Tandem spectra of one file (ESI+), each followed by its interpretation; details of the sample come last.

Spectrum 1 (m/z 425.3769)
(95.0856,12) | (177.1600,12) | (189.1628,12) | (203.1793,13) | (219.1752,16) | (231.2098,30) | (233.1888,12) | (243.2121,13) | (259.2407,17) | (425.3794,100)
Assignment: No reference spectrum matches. Formula: undetermined. By mass alone: 95.0856 C7H11+. Retention time: 495 s.

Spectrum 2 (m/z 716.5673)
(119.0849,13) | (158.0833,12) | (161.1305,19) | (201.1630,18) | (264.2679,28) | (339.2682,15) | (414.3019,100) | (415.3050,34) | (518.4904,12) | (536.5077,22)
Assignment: Ion formula probably C40H78NO9+. Retention time: 504 s.

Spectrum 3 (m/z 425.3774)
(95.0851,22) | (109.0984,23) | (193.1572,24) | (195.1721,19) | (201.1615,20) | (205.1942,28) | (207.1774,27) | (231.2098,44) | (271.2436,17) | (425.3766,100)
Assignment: Ion formula probably C30H49O+. Retention time: 496 s.

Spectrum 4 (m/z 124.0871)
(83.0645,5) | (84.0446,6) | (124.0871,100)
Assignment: Composition C6H10N3+; not identified further. This scan alone may not settle the call. Retention time: 510 s.

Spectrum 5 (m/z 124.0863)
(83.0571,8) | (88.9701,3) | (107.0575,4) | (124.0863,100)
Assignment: Ion formula probably C6H10N3+. Retention time: 524 s.

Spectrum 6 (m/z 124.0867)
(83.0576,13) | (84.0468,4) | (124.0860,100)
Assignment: Composition C6H10N3+; not identified further. This scan alone may not settle the call. Retention time: 507 s.

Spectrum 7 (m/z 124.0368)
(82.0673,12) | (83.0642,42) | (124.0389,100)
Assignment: Ion formula probably C4H7NNaO2+. This scan alone may not settle the call. Retention time: 485 s.

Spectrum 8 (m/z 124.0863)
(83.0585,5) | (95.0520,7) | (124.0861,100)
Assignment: Ion formula probably C6H10N3+. This scan alone may not settle the call. Retention time: 499 s.

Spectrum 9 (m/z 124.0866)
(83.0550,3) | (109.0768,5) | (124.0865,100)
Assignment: Ion formula probably C6H10N3+. This scan alone may not settle the call. Retention time: 517 s.

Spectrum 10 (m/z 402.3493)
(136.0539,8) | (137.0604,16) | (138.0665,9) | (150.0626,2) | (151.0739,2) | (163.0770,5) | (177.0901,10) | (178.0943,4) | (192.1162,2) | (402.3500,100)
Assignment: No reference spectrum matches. Formula: undetermined. Retention time: 524 s.

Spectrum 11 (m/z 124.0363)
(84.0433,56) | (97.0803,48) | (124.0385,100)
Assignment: Ion formula probably C4H7NNaO2+. This scan alone may not settle the call. Retention time: 483 s.
Peak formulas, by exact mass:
84.0433 = C4H6NO+ (HNaO lost)

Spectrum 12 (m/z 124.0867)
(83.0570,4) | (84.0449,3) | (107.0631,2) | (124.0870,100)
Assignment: Composition C6H10N3+; not identified further. This scan alone may not settle the call. Retention time: 524 s.

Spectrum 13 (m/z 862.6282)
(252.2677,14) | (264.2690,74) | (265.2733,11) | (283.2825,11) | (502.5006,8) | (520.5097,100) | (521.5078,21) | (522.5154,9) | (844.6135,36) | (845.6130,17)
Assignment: Tentatively the lipid Hex2Cer 34:1;O2 (C46H87NO13, [M+H]+). Retention time: 492 s.
Peak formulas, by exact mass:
844.6135 = C46H86NO12+ (H2O lost)
520.5097 = C34H66NO2+
264.2690 = C18H34N+
252.2677 = C17H34N+

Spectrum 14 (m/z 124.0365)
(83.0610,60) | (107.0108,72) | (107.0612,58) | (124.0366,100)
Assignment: Ion formula probably C4H7NNaO2+. Retention time: 489 s.

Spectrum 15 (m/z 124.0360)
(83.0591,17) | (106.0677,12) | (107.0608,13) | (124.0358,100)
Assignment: Ion formula probably C4H7NNaO2+. This scan alone may not settle the call. Retention time: 488 s.

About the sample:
Sample origin: Homo sapiens
Acquired on: maXis
Study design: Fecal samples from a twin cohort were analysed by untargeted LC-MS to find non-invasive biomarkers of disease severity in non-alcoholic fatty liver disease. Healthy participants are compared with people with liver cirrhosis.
Sample metadata: extract: methanol-water (1:1); method: reverse phase C18, ESI positive, maXis II; clinical group: liver cirrhosis; material: feces
Project: twin study
Accession: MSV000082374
